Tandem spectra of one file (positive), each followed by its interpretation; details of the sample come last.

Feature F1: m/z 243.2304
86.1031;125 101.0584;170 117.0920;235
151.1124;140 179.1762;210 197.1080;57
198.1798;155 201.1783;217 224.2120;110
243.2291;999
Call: No annotation. Observed at 3.1 min.

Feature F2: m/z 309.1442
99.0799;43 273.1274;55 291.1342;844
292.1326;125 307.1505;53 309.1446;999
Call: C15H21N2O5+; most likely C15H20N2O5 as [M+H]+. No structure assigned. Observed at 3.2 min.
Peaks:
- 309.1446: C15H21N2O5+ (precursor)
- 291.1342: C15H19N2O4+ loss of H2O
- 99.0799: C6H11O+

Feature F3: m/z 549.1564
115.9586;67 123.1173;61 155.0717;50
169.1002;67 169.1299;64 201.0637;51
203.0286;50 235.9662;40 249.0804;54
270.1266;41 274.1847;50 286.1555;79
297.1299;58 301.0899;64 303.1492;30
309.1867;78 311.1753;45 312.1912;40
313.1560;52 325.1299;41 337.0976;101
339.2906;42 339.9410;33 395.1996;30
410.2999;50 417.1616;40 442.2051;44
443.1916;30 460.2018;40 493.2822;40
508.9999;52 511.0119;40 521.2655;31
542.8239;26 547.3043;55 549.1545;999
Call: Tentative composition C24H30NaO13+. This scan alone may not settle the call. Observed at 3.2 min.

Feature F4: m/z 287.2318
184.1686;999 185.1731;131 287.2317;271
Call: [M+H]+ of C15H30N2O3, probably carboxymethyl-dimethyl-[3-(octanoylamino)propyl]azanium, CCCCCCCC(=O)NCCC[N+](C)(C)CC(=O)[O-]. Observed at 3.3 min.
Ranked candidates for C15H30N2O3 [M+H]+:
- carboxymethyl-dimethyl-[3-(octanoylamino)propyl]azanium, CCCCCCCC(=O)NCCC[N+](C)(C)CC(=O)[O-], p=81%
- not listed, p=19%
Peaks:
- 287.2317: C15H31N2O3+ (precursor)
- 184.1686: C11H22NO+ loss of C4H9NO2

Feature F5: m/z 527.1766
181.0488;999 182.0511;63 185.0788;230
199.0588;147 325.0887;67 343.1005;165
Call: [M+H]+ of C24H30O13; a weak lead is COc1cc(C(=O)OCC2OC(Oc3cc(OC)c(OC)c(OC)c3)C(O)C(O)C2O)cc(OC)c1O or something close to it. Class: Tannins. Observed at 3.3 min.
Ranked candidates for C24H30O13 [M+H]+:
- COc1cc(C(=O)OCC2OC(Oc3cc(OC)c(OC)c(OC)c3)C(O)C(O)C2O)cc(OC)c1O, p=12%
- COc1cc(OC)c(OC2OC(COC(=O)c3cc(OC)c(O)c(OC)c3)C(O)C(O)C2O)c(OC)c1 (in silico), p=4%
- not listed, p=84%
Peaks:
- 343.1005: C15H19O9+ loss of C9H12O4
- 325.0887: C15H17O8+
- 199.0588: C9H11O5+
- 181.0488: C9H9O4+

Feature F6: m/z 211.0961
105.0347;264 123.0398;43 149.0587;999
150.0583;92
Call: [M+H]+ of C11H14O4, probably 2-(2-Hydroxyethoxy)ethyl benzoate, O=C(OCCOCCO)c1ccccc1. Class: Benzene and substituted derivatives. This scan alone may not settle the call. Observed at 3.3 min.
Ranked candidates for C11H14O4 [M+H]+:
- 2-(2-Hydroxyethoxy)ethyl benzoate, O=C(OCCOCCO)c1ccccc1, p=77%
- not listed, p=23%
Peaks:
- 149.0587: C9H9O2+ loss of C2H6O2

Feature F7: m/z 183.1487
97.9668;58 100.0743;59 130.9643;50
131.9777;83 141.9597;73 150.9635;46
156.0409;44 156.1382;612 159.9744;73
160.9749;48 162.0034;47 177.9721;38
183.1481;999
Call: C10H19N2O+; most likely C10H18N2O as [M+H]+. No structure assigned. Observed at 3.3 min.
Peaks:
- 183.1481: C10H19N2O+ (precursor)
- 156.1382: C9H18NO+ loss of HCN
- 100.0743: C5H10NO+ loss of C5H9N

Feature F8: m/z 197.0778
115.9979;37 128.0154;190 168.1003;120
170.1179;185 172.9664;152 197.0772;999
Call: Tentative composition C8H14NaO4+. This scan alone may not settle the call. Observed at 3.3 min.

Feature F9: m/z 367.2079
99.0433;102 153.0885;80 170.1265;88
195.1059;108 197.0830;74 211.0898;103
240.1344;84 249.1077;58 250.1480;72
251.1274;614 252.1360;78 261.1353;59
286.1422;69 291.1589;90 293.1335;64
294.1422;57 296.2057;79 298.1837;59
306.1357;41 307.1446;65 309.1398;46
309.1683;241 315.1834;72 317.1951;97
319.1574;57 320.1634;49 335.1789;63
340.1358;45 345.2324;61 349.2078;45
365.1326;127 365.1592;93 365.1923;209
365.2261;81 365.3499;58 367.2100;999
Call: Tentative composition C18H32NaO6+. This scan alone may not settle the call. Observed at 3.3 min.

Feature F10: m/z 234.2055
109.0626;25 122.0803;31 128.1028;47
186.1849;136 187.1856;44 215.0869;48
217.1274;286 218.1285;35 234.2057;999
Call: Composition C12H28NO3+; not identified further. This scan alone may not settle the call. Observed at 3.4 min.

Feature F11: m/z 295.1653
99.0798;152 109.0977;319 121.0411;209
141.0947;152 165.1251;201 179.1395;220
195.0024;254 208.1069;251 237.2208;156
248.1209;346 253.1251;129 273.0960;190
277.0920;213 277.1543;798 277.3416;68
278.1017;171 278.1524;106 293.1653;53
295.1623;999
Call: Tentative composition C15H23N2O4+. This scan alone may not settle the call. Observed at 3.4 min.

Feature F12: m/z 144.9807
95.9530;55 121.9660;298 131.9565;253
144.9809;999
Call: Likely iron adduct ion: FeC3H7NO2+. This scan alone may not settle the call. Observed at 3.5 min.

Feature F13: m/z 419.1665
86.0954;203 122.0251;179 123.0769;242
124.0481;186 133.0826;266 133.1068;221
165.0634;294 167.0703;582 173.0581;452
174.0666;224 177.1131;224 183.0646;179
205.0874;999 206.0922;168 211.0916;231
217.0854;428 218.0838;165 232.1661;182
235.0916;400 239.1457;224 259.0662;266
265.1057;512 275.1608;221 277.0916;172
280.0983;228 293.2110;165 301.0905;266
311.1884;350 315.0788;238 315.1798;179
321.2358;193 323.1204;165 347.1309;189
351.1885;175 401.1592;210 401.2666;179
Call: Small ions: 86.0954 C5H12N+. Possible markers: 86.0954 (leucine or isoleucine immonium). Observed at 3.6 min.

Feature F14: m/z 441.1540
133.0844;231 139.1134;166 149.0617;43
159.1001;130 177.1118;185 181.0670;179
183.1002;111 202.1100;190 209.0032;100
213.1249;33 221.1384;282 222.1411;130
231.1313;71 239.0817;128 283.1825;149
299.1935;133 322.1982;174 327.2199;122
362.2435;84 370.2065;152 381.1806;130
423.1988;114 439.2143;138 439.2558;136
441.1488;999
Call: Tentative composition C22H26NaO8+. This scan alone may not settle the call. Observed at 3.6 min.

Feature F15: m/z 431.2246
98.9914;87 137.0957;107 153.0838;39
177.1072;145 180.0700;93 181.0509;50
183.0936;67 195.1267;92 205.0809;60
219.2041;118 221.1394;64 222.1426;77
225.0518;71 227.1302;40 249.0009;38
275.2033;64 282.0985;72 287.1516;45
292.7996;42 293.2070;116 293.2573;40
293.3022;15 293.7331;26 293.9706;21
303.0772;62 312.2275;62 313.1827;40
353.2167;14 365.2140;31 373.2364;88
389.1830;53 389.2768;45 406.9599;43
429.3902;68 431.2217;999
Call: Composition C19H36NaO9+; not identified further. This ion alone may not settle the call. Observed at 3.7 min.

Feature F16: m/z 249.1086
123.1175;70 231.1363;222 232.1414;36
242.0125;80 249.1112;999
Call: Composition C12H18NaO4+; not identified further. This scan alone may not settle the call. Observed at 3.7 min.

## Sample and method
Organism: Homo sapiens
Acquired on: maXis
Preparation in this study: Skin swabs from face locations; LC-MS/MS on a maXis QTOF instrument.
Time: day 14, 4 hours after use
Material: facial skin swab
Treatment: Colgate facial cleanser
Dataset: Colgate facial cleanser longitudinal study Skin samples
